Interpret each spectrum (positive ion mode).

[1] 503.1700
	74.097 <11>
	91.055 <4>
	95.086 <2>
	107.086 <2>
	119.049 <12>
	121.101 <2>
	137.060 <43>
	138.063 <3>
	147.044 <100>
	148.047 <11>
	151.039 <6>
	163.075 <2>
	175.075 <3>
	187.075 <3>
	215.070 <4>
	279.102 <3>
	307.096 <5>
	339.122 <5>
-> Ion C29H27O8+, likely [M+H]+ of C29H26O8; structure open. Eluted at 6.2 min.
Candidates for C29H26O8 [M+H]+, with the chance of each: 0.47 COc1cc(C2Oc3c(OC)cc(C=CC=O)cc3C2COC(=O)C=Cc2ccc(O)cc2)ccc1O; 0.53 none of these
Peaks: 119.049 = C8H7O+; 137.060 = C8H9O2+; 147.044 = C9H7O2+; 151.039 = C8H7O3+; 307.096 = C19H15O4+; 339.122 = C20H19O5+

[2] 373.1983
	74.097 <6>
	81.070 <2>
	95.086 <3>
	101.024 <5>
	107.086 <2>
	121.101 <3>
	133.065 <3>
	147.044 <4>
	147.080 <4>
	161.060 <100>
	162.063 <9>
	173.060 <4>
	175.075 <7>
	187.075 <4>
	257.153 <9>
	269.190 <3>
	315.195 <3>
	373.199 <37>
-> Ion C20H30NaO5+, likely [M+Na]+ of C20H30O5; structure open. Class: Prenol lipids. This scan alone may not settle the call. Eluted at 6.3 min.
Peaks: 101.024 = C4H5O3+; 161.060 = C10H9O2+; 173.060 = C11H9O2+; 175.075 = C11H11O2+; 187.075 = C12H11O2+; 257.153 = C17H21O2+; 373.199 = C20H30NaO5+ precursor

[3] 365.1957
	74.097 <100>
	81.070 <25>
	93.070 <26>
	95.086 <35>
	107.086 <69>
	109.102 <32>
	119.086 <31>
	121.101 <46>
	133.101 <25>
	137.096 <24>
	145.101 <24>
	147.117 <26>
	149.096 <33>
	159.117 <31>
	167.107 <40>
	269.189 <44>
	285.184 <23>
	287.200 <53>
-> Composition C20H29O6+; not identified further. Eluted at 6.2 min.
Peaks: 81.070 = C6H9+; 93.070 = C7H9+; 95.086 = C7H11+; 107.086 = C8H11+; 109.102 = C8H13+; 119.086 = C9H11+; 137.096 = C9H13O+; 167.107 = C10H15O2+; 269.189 = C19H25O+ loss of CH4O5

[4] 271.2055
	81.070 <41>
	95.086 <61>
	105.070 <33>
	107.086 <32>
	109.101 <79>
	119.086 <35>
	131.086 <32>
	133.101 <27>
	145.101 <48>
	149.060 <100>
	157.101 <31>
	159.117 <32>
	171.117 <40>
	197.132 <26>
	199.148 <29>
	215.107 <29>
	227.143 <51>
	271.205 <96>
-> Composition C19H27O+; not identified further. Eluted at 6.3 min.
Peaks: 81.070 = C6H9+; 95.086 = C7H11+; 105.070 = C8H9+; 107.086 = C8H11+; 109.101 = C8H13+; 119.086 = C9H11+; 197.132 = C15H17+ loss of C4H10O; 199.148 = C15H19+ loss of C4H8O; 227.143 = C16H19O+ loss of C3H8; 271.205 = C19H27O+ precursor

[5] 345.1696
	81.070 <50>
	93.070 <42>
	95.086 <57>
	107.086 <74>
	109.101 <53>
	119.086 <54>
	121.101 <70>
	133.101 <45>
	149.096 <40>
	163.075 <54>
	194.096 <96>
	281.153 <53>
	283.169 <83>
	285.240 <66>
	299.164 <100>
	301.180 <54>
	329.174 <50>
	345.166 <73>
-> Mass differences fit CO2 to 301.180, CH2O2 to 299.164, CH2O2 + H2O to 281.153. Low-mass fragments fit 119.086 C9H11+, 109.101 C8H13+, 107.086 C8H11+, 95.086 C7H11+, 93.070 C7H9+, 81.070 C6H9+. No formula scored well. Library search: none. Eluted at 6.2 min.

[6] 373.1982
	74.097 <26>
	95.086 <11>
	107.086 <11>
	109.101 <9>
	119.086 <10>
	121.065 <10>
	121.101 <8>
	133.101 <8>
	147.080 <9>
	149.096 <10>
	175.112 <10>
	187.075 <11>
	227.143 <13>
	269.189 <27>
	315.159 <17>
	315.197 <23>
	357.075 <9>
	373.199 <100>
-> Best ion formula, uncertain: C20H30NaO5+. Eluted at 6.1 min.
Peaks: 95.086 = C7H11+; 107.086 = C8H11+; 109.101 = C8H13+; 119.086 = C9H11+; 121.065 = C8H9O+; 175.112 = C12H15O+; 187.075 = C12H11O2+; 227.143 = C16H19O+; 269.189 = C19H25O+; 315.197 = C20H27O3+ loss of H3NaO2; 373.199 = C20H30NaO5+ precursor

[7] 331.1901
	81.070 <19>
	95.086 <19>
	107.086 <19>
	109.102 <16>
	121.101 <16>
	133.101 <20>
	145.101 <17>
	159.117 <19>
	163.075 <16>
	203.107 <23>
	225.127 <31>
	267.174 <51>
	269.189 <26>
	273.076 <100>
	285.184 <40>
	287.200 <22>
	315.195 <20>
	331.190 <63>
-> Ion C20H27O4+, likely [M+H]+ of C20H26O4; structure open. Eluted at 6.3 min.
Candidates for C20H26O4 [M+H]+, with the chance of each: 0.09 15-Hydroxy-7-oxodehydroabietic acid, CC(C)(O)c1ccc2c(c1)C(=O)CC1C(C)(C(=O)O)CCCC21C; 0.03 CC(C)C1=CC2=C(C(=O)C1=O)C1(C(=O)O)CCCC(C)(C)C1CC2; 0.03 CC(C)C1=CC(=O)C2=C(CCC3C(C)(C(=O)O)CCCC23C)C1=O; 0.85 none of these
Peaks: 81.070 = C6H9+; 95.086 = C7H11+; 107.086 = C8H11+; 109.102 = C8H13+; 163.075 = C10H11O2+; 203.107 = C13H15O2+; 225.127 = C16H17O+; 267.174 = C19H23O+ loss of CH2O2 + H2O; 269.189 = C19H25O+ loss of CH2O3; 285.184 = C19H25O2+ loss of CH2O2; 287.200 = C19H27O2+ loss of CO2; 331.190 = C20H27O4+ precursor

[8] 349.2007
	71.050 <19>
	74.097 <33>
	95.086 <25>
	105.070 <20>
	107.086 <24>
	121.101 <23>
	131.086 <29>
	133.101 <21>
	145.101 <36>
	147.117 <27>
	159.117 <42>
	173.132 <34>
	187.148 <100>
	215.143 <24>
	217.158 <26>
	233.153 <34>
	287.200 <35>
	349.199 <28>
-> Ion C20H29O5+, likely [M+H]+ of C20H28O5; structure open. Eluted at 6.4 min.
Peaks: 71.050 = C4H7O+; 95.086 = C7H11+; 105.070 = C8H9+; 107.086 = C8H11+; 187.148 = C14H19+; 215.143 = C15H19O+; 217.158 = C15H21O+; 233.153 = C15H21O2+; 287.200 = C19H27O2+ loss of CH2O3; 349.199 = C20H29O5+ precursor

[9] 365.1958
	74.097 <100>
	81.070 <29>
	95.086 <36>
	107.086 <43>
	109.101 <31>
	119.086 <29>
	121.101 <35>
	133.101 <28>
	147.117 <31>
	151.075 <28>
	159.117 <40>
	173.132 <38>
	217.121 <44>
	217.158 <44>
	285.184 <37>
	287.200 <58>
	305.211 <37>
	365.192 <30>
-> Composition C20H29O6+; not identified further. Eluted at 6.3 min.
Peaks: 81.070 = C6H9+; 95.086 = C7H11+; 107.086 = C8H11+; 109.101 = C8H13+; 119.086 = C9H11+; 151.075 = C9H11O2+; 217.158 = C15H21O+; 285.184 = C19H25O2+ loss of CH4O4; 287.200 = C19H27O2+ loss of CH2O4; 365.192 = C20H29O6+ precursor

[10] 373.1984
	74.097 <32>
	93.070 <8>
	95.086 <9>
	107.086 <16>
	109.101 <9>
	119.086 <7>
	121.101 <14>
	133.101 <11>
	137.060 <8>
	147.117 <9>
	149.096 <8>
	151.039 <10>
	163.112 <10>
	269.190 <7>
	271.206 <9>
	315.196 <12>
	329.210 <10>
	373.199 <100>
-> Ion C20H30NaO5+, likely [M+Na]+ of C20H30O5; structure open. Class: Prenol lipids. Eluted at 6.2 min.
Peaks: 93.070 = C7H9+; 95.086 = C7H11+; 107.086 = C8H11+; 109.101 = C8H13+; 119.086 = C9H11+; 137.060 = C8H9O2+; 151.039 = C8H7O3+; 163.112 = C11H15O+; 269.190 = C19H25O+; 271.206 = C19H27O+; 315.196 = C20H27O3+ loss of H3NaO2; 373.199 = C20H30NaO5+ precursor

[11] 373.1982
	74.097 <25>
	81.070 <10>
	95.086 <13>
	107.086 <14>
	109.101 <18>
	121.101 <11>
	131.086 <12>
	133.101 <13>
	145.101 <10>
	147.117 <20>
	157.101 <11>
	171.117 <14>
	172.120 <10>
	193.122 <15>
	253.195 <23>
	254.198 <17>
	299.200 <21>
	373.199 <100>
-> Ion C20H30NaO5+, likely [M+Na]+ of C20H30O5; structure open. Eluted at 6.4 min.
Peaks: 81.070 = C6H9+; 95.086 = C7H11+; 107.086 = C8H11+; 109.101 = C8H13+; 193.122 = C12H17O2+; 253.195 = C19H25+; 373.199 = C20H30NaO5+ precursor

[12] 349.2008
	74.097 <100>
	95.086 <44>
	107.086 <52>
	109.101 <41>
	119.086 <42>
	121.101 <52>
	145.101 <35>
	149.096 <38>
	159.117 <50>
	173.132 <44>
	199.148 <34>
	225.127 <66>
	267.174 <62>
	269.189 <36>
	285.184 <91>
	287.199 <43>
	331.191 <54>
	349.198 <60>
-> Mass differences fit H2O to 331.191, CH2O2 + H2O to 285.184. Low-mass fragments fit 119.086 C9H11+, 109.101 C8H13+, 107.086 C8H11+, 95.086 C7H11+. No formula scored well. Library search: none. Eluted at 6.3 min.

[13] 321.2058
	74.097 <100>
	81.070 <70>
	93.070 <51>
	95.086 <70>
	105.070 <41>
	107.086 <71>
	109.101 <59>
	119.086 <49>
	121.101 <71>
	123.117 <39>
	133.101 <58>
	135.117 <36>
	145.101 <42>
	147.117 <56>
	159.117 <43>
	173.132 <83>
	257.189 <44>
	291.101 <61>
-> Ion C19H29O4+, likely [M+H]+ of C19H28O4; structure open. Eluted at 6.4 min.
Candidates for C19H28O4 [M+H]+, with the chance of each: 0.10 CC1(C(=O)O)CCCC2(C)C3CCC4(O)CC3(CCC12)CC4=O; 0.03 3-HYDROXY-4-(SUCCIN-2-YL)-CARYOLANE delta-LACTONE, CC12CCC3C(CC3(C)C)C3(C1)OC(=O)CC(C(=O)O)C3CC2; 0.03 CC1(C(=O)O)CCCC2(C)C3CCC4CC3(CCC12)CC(=O)O4; 0.84 none of these
Peaks: 81.070 = C6H9+; 93.070 = C7H9+; 95.086 = C7H11+; 105.070 = C8H9+; 107.086 = C8H11+; 109.101 = C8H13+; 119.086 = C9H11+; 123.117 = C9H15+

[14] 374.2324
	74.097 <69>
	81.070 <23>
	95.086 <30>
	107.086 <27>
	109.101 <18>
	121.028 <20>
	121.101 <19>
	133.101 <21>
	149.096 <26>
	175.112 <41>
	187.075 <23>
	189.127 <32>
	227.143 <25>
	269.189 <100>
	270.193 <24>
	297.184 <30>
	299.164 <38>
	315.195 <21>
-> Best ion formula, uncertain: C22H32NO4+. Eluted at 6.3 min.
Peaks: 81.070 = C6H9+; 95.086 = C7H11+; 107.086 = C8H11+; 109.101 = C8H13+; 121.028 = C7H5O2+; 175.112 = C12H15O+; 187.075 = C12H11O2+; 189.127 = C13H17O+; 227.143 = C16H19O+; 269.189 = C19H25O+; 297.184 = C20H25O2+ loss of C2H7NO2; 299.164 = C19H23O3+ loss of C3H9NO; 315.195 = C20H27O3+ loss of C2H5NO

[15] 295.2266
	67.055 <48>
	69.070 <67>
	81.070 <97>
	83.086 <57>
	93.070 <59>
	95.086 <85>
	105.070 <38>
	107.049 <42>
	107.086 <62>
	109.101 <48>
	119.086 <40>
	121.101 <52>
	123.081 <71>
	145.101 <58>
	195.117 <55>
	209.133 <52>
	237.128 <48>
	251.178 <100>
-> Composition C18H31O3+; not identified further. Eluted at 6.1 min.
Peaks: 67.055 = C5H7+; 69.070 = C5H9+; 81.070 = C6H9+; 83.086 = C6H11+; 93.070 = C7H9+; 95.086 = C7H11+; 105.070 = C8H9+; 107.049 = C7H7O+; 107.086 = C8H11+; 109.101 = C8H13+; 119.086 = C9H11+; 123.081 = C8H11O+

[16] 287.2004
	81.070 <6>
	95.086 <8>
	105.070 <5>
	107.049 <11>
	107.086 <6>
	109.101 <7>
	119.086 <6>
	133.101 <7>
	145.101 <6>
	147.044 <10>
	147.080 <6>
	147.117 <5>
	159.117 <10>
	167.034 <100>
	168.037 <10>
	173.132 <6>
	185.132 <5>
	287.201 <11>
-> Composition C19H27O2+; not identified further. Much of the strong signal is not assigned to this ion. Eluted at 6.2 min.

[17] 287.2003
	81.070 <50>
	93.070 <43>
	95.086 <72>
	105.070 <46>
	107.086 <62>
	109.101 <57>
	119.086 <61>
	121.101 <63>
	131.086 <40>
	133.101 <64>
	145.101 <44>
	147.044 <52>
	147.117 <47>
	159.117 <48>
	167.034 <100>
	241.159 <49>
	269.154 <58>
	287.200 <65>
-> Composition C19H27O2+; not identified further. Eluted at 6.3 min.
Peaks: 81.070 = C6H9+; 93.070 = C7H9+; 95.086 = C7H11+; 105.070 = C8H9+; 107.086 = C8H11+; 109.101 = C8H13+; 119.086 = C9H11+; 147.044 = C9H7O2+; 241.159 = C17H21O+ loss of C2H6O; 287.200 = C19H27O2+ precursor

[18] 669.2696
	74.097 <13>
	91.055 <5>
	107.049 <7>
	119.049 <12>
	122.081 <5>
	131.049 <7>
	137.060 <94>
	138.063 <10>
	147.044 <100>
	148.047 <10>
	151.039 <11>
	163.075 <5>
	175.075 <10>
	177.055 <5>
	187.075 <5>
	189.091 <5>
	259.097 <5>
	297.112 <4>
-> Best ion formula, uncertain: C39H41O10+. Eluted at 6.2 min.
Peaks: 91.055 = C7H7+; 107.049 = C7H7O+; 119.049 = C8H7O+; 131.049 = C9H7O+; 137.060 = C8H9O2+; 147.044 = C9H7O2+; 151.039 = C8H7O3+; 163.075 = C10H11O2+; 175.075 = C11H11O2+; 177.055 = C10H9O3+; 187.075 = C12H11O2+; 189.091 = C12H13O2+; 259.097 = C15H15O4+; 297.112 = C18H17O4+

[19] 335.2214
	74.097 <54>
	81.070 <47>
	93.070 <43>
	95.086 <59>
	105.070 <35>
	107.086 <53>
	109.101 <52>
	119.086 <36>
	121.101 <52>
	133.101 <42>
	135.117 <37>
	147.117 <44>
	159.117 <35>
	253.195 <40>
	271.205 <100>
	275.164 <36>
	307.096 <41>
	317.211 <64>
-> Ion C20H31O4+, likely [M+H]+ of C20H30O4; structure open. Eluted at 6.1 min.
Candidates for C20H30O4 [M+H]+, with the chance of each: 0.16 C=CC1(C)CC(O)C2(CCC3C(C)(C(=O)O)CCCC3(C)C2=O)C1; 0.84 none of these
Peaks: 81.070 = C6H9+; 93.070 = C7H9+; 95.086 = C7H11+; 105.070 = C8H9+; 107.086 = C8H11+; 109.101 = C8H13+; 119.086 = C9H11+; 253.195 = C19H25+ loss of CH6O4; 275.164 = C17H23O3+ loss of C3H8O; 317.211 = C20H29O3+ loss of H2O

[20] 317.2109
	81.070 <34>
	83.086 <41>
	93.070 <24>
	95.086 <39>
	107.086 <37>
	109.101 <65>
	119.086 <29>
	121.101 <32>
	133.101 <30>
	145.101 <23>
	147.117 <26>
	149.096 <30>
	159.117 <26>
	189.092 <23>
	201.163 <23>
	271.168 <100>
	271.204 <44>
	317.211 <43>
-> Ion C20H29O3+, likely [M+H]+ of C20H28O3; structure open. Eluted at 6.3 min.
Candidates for C20H28O3 [M+H]+, with the chance of each: 0.07 CC(C)c1ccc2c(c1)C(O)CC1C(C)(C(=O)O)CCCC21C; 0.07 C=CC1(C)CC2CCC3C(C)(C(=O)O)CCCC3(C)C2=CC1=O; 0.07 CC(C)(O)c1ccc2c(c1)CCC1C(C)(C(=O)O)CCCC21C; 0.06 12-hydroxy-kaura-9(11),16-dien-18-oic acid, C=C1CC23CCC4C(C)(C(=O)O)CCCC4(C)C2=CC(O)C1C3; 0.04 CC1(C(=O)O)CCCC2(C)C3=CCC4CC3(C=C4CO)CCC12; 0.69 none of these
Peaks: 81.070 = C6H9+; 83.086 = C6H11+; 93.070 = C7H9+; 95.086 = C7H11+; 107.086 = C8H11+; 109.101 = C8H13+; 119.086 = C9H11+; 189.092 = C12H13O2+; 201.163 = C15H21+; 317.211 = C20H29O3+ precursor

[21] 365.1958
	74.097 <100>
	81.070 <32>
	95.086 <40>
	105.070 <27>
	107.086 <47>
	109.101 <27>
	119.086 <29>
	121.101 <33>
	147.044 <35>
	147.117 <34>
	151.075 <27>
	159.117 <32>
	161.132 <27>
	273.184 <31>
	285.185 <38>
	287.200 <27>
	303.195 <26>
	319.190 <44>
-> Ion C20H29O6+, likely [M+H]+ of C20H28O6; structure open. Eluted at 6.3 min.
Peaks: 81.070 = C6H9+; 95.086 = C7H11+; 105.070 = C8H9+; 107.086 = C8H11+; 109.101 = C8H13+; 119.086 = C9H11+; 147.044 = C9H7O2+; 151.075 = C9H11O2+; 161.132 = C12H17+; 285.185 = C19H25O2+ loss of CH4O4; 303.195 = C19H27O3+ loss of CH2O3; 319.190 = C19H27O4+ loss of CH2O2

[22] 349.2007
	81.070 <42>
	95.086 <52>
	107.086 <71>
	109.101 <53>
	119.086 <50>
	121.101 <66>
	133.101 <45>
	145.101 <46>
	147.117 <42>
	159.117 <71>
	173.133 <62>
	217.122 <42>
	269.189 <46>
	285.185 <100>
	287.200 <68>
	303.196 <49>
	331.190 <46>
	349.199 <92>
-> Ion C20H29O5+, likely [M+H]+ of C20H28O5; structure open. Eluted at 6.0 min.
Peaks: 81.070 = C6H9+; 95.086 = C7H11+; 107.086 = C8H11+; 109.101 = C8H13+; 119.086 = C9H11+; 217.122 = C14H17O2+; 269.189 = C19H25O+ loss of CH4O4; 285.185 = C19H25O2+ loss of CH2O2 + H2O; 303.196 = C19H27O3+ loss of CH2O2; 331.190 = C20H27O4+ loss of H2O; 349.199 = C20H29O5+ precursor

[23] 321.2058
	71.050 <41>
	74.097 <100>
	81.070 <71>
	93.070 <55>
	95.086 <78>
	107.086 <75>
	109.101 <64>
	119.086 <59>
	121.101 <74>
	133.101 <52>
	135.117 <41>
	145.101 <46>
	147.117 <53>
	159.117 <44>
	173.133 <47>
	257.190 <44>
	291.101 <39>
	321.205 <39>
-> Ion C19H29O4+, likely [M+H]+ of C19H28O4; structure open. Eluted at 6.2 min.
Candidates for C19H28O4 [M+H]+, with the chance of each: 0.10 CC1(C(=O)O)CCCC2(C)C3CCC4(O)CC3(CCC12)CC4=O; 0.03 3-HYDROXY-4-(SUCCIN-2-YL)-CARYOLANE delta-LACTONE, CC12CCC3C(CC3(C)C)C3(C1)OC(=O)CC(C(=O)O)C3CC2; 0.03 CC1(C(=O)O)CCCC2(C)C3CCC4CC3(CCC12)CC(=O)O4; 0.84 none of these
Peaks: 71.050 = C4H7O+; 81.070 = C6H9+; 93.070 = C7H9+; 95.086 = C7H11+; 107.086 = C8H11+; 109.101 = C8H13+; 119.086 = C9H11+; 257.190 = C18H25O+ loss of CH2O2 + H2O; 321.205 = C19H29O4+ precursor

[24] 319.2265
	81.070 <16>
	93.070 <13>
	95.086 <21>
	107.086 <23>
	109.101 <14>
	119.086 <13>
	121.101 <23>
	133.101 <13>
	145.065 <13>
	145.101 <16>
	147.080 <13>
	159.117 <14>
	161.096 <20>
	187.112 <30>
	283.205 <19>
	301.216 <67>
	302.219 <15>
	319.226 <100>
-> Ion C20H31O3+, likely [M+H]+ of C20H30O3; structure open. Eluted at 6.0 min.
Peaks: 81.070 = C6H9+; 93.070 = C7H9+; 95.086 = C7H11+; 107.086 = C8H11+; 109.101 = C8H13+; 119.086 = C9H11+; 145.065 = C10H9O+; 161.096 = C11H13O+; 187.112 = C13H15O+; 301.216 = C20H29O2+ loss of H2O; 319.226 = C20H31O3+ precursor

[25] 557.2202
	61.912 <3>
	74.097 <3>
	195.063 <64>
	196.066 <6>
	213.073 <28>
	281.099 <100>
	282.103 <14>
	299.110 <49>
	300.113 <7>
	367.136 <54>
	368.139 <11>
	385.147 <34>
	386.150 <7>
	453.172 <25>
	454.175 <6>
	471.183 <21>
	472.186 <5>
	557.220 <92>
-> Likely CC(O)CC(=O)OC(C)CC(=O)OC(C)CC(=O)OC(C)CC(=O)OC(C)CC(=O)OC(C)CC(=O)O (C24H38O13, [M+Na]+). Class: Carboxylic acids and derivatives. Eluted at 6.1 min.
Candidates for C24H38O13 [M+Na]+, with the chance of each: 0.79 CC(O)CC(=O)OC(C)CC(=O)OC(C)CC(=O)OC(C)CC(=O)OC(C)CC(=O)OC(C)CC(=O)O; 0.21 none of these
Peaks: 195.063 = C8H12NaO4+; 213.073 = C8H14NaO5+; 281.099 = C12H18NaO6+; 299.110 = C12H20NaO7+; 367.136 = C16H24NaO8+; 385.147 = C16H26NaO9+; 453.172 = C20H30NaO10+; 471.183 = C20H32NaO11+ loss of C4H6O2; 557.220 = C24H38NaO13+ precursor

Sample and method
Source given for the study: environmental samples
Mass spectrometer: Q Exactive HF
Study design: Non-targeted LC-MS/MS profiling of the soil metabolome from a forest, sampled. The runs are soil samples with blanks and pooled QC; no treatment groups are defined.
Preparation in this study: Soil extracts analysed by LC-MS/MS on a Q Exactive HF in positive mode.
Method: positive mode LC-MS/MS, Q Exactive HF
Material: forest soil
Setting: forest
Title: Tuebingen Forest Soil Meta-Metabolome
MassIVE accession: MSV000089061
